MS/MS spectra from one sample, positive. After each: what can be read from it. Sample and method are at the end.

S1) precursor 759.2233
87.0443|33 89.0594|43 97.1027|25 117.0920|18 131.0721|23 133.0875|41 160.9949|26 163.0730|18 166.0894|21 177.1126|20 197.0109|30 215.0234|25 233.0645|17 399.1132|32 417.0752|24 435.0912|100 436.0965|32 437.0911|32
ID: Low-mass fragments fit 89.0594 C4H9O2+, 87.0443 C4H7O2+. Possible markers: 89.0594 (polyethylene glycol unit). Observed at 334 s.

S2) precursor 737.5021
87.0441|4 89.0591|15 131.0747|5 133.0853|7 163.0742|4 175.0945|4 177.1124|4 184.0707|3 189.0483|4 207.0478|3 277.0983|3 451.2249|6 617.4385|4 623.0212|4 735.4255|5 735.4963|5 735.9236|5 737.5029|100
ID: Tentative composition C36H74NaO13+. This ion alone may not settle the call. Observed at 334 s.

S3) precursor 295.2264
81.0333|18(C5H5O+) 81.0701|22(C6H9+) 83.0478|20 83.0836|14 93.0695|39(C7H9+) 95.0487|33(C6H7O+) 97.0999|24 105.0700|18(C8H9+ (C10H22O3 lost)) 107.0859|20(C8H11+ (C10H20O3 lost)) 123.1169|21(C9H15+ (C9H16O3 lost)) 133.0996|16 151.1124|72(C10H15O+ (C8H16O2 lost)) 153.0899|25 231.2065|14 241.1957|14(C18H25+ (3 H2O lost)) 249.2195|23 277.2152|100(C18H29O2+ (H2O lost)) 278.2206|16
ID: Tentatively the lipid FA 18:3;O (C18H30O3, [M+H]+). Observed at 335 s.

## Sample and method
Sample origin: Homo sapiens
Mass spectrometer: maXis
Run details: extract: ethanol extraction; recent antibiotic use: <6 months; material: stool
Data set: CMI - UVA Fecal Metabolomics 10.11.2018
Tags: CMI, GNPS, Fecal, Metabolomics
